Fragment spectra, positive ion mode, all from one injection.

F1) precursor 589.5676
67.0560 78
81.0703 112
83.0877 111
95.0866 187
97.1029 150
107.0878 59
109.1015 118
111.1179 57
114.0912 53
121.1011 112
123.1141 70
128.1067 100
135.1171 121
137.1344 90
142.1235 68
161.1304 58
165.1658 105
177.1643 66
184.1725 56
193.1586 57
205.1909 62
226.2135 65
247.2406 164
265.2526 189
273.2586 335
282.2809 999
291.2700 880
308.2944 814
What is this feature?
Tentative composition C38H73N2O2+. Confidence 0.71. It comes off at 8.9 min.
Fragment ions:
81.0703: C6H9+
95.0866: C7H11+
109.1015: C8H13+
111.1179: C8H15+
114.0912: C6H12NO+
121.1011: C9H13+
128.1067: C7H14NO+
135.1171: C10H15+
142.1235: C8H16NO+
177.1643: C13H21+
193.1586: C13H21O+
205.1909: C10H25N2O2+
247.2406: C18H31+
265.2526: C18H33O+
273.2586: C20H33+
282.2809: C18H36NO+
291.2700: C20H35O+
308.2944: C20H38NO+

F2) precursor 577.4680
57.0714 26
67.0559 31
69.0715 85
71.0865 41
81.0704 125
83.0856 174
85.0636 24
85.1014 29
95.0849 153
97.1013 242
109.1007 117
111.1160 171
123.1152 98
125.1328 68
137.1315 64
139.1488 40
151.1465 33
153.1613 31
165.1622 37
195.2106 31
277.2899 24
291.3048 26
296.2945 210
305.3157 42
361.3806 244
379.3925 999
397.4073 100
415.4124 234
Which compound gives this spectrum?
[M+H]+ of C32H64O8; probably CC(O)CCCCCCCCCCCCCCCCCCCCCC(O)CCOC1OC(CO)C(O)C(O)C1O or a near isomer. Class: Fatty Acyls. Confidence 0.89. It comes off at 8.9 min.
Ranked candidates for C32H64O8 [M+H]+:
CC(O)CCCCCCCCCCCCCCCCCCCCCC(O)CCOC1OC(CO)C(O)C(O)C1O, p=42%
other, p=58%
Fragment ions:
71.0865: C5H11+
81.0704: C6H9+
83.0856: C6H11+
95.0849: C7H11+
97.1013: C7H13+
109.1007: C8H13+
111.1160: C8H15+
125.1328: C9H17+
137.1315: C10H17+
379.3925: C26H51O+
415.4124: C26H55O3+

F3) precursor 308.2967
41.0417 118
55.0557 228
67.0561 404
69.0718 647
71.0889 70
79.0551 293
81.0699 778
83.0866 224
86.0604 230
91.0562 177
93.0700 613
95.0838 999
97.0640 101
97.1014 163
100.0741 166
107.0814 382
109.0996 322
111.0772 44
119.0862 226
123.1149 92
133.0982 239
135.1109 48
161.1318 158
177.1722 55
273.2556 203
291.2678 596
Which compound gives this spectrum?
Ion formula C20H38NO+; adduct and structure open. A better scan would help confirm this. Much of the strong signal is not assigned to this ion. It comes off at 8.9 min.

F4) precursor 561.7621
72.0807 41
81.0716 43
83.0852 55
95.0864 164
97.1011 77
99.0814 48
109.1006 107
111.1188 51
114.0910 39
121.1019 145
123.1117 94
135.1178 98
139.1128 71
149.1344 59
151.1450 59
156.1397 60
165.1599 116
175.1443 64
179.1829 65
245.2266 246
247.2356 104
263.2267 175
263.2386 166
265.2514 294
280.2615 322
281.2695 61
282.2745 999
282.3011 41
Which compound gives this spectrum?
Low-mass fragments fit 139.1128 C9H15O+, 135.1178 C10H15+, 121.1019 C9H13+, 97.1011 C7H13+, 95.0864 C7H11+, 83.0852 C6H11+. No formula scored well. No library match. It comes off at 8.9 min.

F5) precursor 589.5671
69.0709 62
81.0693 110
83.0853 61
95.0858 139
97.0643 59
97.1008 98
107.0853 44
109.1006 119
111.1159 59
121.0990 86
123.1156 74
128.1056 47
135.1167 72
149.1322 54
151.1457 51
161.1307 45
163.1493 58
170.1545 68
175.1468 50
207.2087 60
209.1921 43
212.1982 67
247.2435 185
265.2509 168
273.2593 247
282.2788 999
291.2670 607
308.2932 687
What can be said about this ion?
Tentative composition C38H73N2O2+. Confidence 0.71. It comes off at 8.9 min.
Fragment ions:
69.0709: C5H9+
81.0693: C6H9+
83.0853: C6H11+
95.0858: C7H11+
97.0643: C6H9O+
97.1008: C7H13+
107.0853: C8H11+
109.1006: C8H13+
111.1159: C8H15+
123.1156: C9H15+
135.1167: C10H15+
149.1322: C11H17+
163.1493: C12H19+
170.1545: C10H20NO+
175.1468: C13H19+
247.2435: C18H31+
265.2509: C18H33O+
273.2593: C20H33+
282.2788: C18H36NO+
291.2670: C20H35O+
308.2932: C20H38NO+

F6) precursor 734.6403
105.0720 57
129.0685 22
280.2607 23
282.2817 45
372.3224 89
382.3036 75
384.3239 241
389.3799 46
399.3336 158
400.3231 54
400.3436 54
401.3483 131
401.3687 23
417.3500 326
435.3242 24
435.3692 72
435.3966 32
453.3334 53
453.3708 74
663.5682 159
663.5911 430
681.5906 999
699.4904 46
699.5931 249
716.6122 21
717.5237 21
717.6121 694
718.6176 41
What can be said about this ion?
Losses from the precursor: NH3 to 717.6121. Formula candidates: C44H84N3O5+ (92% of fragment height). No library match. It comes off at 8.9 min.

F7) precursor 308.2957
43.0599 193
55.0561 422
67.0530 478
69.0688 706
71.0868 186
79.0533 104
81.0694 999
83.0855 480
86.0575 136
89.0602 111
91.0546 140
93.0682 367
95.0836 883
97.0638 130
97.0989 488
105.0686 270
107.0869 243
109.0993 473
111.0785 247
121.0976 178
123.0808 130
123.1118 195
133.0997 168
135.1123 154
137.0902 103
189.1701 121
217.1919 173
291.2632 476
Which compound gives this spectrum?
Ion formula C20H38NO+; adduct and structure open. A better scan would help confirm this. Much of the strong signal is not assigned to this ion. It comes off at 8.9 min.

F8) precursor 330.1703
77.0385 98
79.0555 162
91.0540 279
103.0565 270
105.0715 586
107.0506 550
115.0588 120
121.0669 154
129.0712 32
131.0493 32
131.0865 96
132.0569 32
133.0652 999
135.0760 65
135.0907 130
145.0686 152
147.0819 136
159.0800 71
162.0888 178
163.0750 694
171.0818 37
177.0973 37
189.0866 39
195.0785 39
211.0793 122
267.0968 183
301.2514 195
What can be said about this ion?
Tentative composition C19H24NO4+. This ion alone may not settle the call. It comes off at 8.9 min.

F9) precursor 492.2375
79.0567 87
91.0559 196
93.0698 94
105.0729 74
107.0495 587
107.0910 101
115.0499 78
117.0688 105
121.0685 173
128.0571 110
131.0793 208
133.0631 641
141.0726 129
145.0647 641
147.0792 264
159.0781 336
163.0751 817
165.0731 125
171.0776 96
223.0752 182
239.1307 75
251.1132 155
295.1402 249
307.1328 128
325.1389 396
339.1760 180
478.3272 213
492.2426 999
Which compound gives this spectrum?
Ion formula C29H34NO6+; adduct and structure open. A better scan would help confirm this. Confidence 0.97. It comes off at 8.9 min.
Fragment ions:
93.0698: C7H9+
107.0495: C7H7O+
117.0688: C9H9+
145.0647: C10H9O+
147.0792: C10H11O+
163.0751: C10H11O2+
223.0752: C15H11O2+
251.1132: C13H17NO4+•
295.1402: C15H21NO5+•
307.1328: C20H19O3+
339.1760: C25H23O+
492.2426: C29H34NO6+ precursor

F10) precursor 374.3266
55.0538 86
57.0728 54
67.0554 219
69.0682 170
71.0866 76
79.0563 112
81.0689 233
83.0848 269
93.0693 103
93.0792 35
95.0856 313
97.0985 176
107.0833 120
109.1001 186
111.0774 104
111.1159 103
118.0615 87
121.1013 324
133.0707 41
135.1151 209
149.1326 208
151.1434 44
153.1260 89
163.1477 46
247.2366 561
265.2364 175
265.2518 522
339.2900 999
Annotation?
A weak lead: MG 18:1, C21H40O4, [M+NH4]+. Confidence 0.52. It comes off at 9.0 min.
Fragment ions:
55.0538: C4H7+
67.0554: C5H7+
71.0866: C5H11+
81.0689: C6H9+
83.0848: C6H11+
93.0693: C7H9+
95.0856: C7H11+
109.1001: C8H13+
111.1159: C8H15+
121.1013: C9H13+
149.1326: C11H17+
163.1477: C12H19+
265.2518: C18H33O+
339.2900: C21H39O3+ loss of H2O + NH3

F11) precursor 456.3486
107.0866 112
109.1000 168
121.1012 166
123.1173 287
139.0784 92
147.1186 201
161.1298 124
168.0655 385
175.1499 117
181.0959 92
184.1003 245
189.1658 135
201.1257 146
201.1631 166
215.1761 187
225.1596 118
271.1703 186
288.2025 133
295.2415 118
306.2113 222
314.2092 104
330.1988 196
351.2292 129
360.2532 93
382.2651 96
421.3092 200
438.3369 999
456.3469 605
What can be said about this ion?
Tentative composition C29H46NO3+. Confidence 0.65. It comes off at 9.0 min.
Fragment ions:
107.0866: C8H11+
109.1000: C8H13+
121.1012: C9H13+
123.1173: C9H15+
168.0655: C8H10NO3+
201.1631: C15H21+
271.1703: C18H23O2+
295.2415: C22H31+
314.2092: C20H28NO2+
360.2532: C22H34NO3+ loss of C7H12
421.3092: C29H41O2+ loss of H2O + NH3
438.3369: C29H44NO2+ loss of H2O
456.3469: C29H46NO3+ precursor

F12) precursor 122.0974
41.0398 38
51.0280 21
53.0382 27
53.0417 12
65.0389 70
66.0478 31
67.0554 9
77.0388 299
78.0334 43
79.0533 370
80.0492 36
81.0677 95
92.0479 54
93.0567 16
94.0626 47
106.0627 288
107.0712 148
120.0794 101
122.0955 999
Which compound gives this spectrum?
Tentative composition C8H12N+. A better scan would help confirm this. Confidence 0.71. It comes off at 9.0 min.
Ranked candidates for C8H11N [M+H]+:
2,4,6-Trimethylpyridine, Cc1cc(C)nc(C)c1, p=30%
2,3,6-trimethylpyridine, Cc1ccc(C)c(C)n1, p=4%
other, p=66%
Fragment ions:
41.0398: C3H5+ loss of C5H7N
53.0382: C4H5+ loss of C4H7N
65.0389: C5H5+ loss of C3H7N
77.0388: C6H5+ loss of C2H7N
78.0334: C5H4N+ loss of C3H8
79.0533: C6H7+ loss of C2H5N
80.0492: C5H6N+ loss of C3H6
122.0955: C8H12N+ precursor

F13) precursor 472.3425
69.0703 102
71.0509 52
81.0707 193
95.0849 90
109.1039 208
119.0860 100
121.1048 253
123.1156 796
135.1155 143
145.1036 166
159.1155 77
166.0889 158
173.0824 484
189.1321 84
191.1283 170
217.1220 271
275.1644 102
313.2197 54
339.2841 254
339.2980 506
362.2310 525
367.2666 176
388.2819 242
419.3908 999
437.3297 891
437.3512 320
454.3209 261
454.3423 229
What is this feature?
Low-mass fragments fit 119.0860 C9H11+, 81.0707 C6H9+, 69.0703 C5H9+. No formula scored well. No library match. It comes off at 9.0 min.

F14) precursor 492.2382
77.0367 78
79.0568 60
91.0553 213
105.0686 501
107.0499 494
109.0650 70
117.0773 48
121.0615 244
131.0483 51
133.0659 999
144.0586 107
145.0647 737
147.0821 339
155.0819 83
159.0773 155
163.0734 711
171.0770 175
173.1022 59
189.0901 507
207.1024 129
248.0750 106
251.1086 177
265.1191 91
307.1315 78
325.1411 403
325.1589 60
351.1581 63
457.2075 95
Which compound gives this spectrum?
Low-mass fragments fit 173.1022 C6H13N4O2+, 107.0499 C7H7O+, 91.0553 C7H7+. No formula scored well. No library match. It comes off at 9.0 min.

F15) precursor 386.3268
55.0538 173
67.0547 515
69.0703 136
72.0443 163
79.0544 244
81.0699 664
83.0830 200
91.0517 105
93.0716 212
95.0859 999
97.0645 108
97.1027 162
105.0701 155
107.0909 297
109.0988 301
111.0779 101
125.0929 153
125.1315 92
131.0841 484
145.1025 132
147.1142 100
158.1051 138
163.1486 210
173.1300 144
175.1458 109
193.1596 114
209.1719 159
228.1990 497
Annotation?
Low-mass fragments fit 163.1486 C12H19+, 125.1315 C9H17+, 105.0701 C8H9+, 95.0859 C7H11+, 81.0699 C6H9+, 79.0544 C6H7+, 72.0443 C3H6NO+, 69.0703 C5H9+, 67.0547 C5H7+, 55.0538 C4H7+. Formula candidates: C22H44NO4+ (49% of fragment height). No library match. It comes off at 9.0 min.

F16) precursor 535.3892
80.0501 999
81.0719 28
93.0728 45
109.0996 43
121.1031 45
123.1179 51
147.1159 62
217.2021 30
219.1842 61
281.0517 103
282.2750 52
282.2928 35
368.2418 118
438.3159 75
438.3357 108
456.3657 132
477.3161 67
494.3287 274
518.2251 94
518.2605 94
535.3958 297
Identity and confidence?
Low-mass fragments fit 123.1179 C9H15+, 80.0501 C5H6N+. No formula scored well. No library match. It comes off at 9.0 min.

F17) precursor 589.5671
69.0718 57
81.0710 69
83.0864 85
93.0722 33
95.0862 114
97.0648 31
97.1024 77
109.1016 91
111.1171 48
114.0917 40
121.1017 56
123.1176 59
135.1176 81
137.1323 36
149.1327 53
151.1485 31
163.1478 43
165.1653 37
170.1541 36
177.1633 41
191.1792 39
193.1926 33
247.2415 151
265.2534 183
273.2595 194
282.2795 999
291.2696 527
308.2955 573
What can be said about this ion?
Tentative composition C38H73N2O2+. Confidence 0.71. It comes off at 9.0 min.
Fragment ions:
81.0710: C6H9+
83.0864: C6H11+
95.0862: C7H11+
97.1024: C7H13+
109.1016: C8H13+
111.1171: C8H15+
121.1017: C9H13+
123.1176: C9H15+
135.1176: C10H15+
149.1327: C11H17+
163.1478: C12H19+
177.1633: C13H21+
247.2415: C18H31+
265.2534: C18H33O+
273.2595: C20H33+
282.2795: C18H36NO+
291.2696: C20H35O+
308.2955: C20H38NO+

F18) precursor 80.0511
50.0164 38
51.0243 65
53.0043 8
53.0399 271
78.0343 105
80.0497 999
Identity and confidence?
Losses from the precursor: HCN to 53.0399. Low-mass fragments fit 78.0343 C5H4N+. No formula scored well. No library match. It comes off at 9.0 min.

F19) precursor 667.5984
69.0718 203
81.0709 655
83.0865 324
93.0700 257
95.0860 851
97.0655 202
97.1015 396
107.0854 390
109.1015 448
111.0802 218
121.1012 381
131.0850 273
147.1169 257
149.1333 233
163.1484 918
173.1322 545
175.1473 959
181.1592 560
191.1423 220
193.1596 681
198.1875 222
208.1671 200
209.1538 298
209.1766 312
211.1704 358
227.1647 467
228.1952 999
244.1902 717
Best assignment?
Low-mass fragments fit 163.1484 C12H19+, 149.1333 C11H17+, 147.1169 C11H15+, 121.1012 C9H13+, 109.1015 C8H13+, 107.0854 C8H11+, 97.1015 C7H13+, 97.0655 C6H9O+, 95.0860 C7H11+, 93.0700 C7H9+, 83.0865 C6H11+, 81.0709 C6H9+. Formula candidates: C40H79N2O5+ (100% of fragment height). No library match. It comes off at 9.0 min.

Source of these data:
Source given for the study: unidentified soil organisms
MS platform: TripleTOF 5600
Material: soil
Method: positive mode, TripleTOF 5600
Title: Nitrogen deposition soil samples
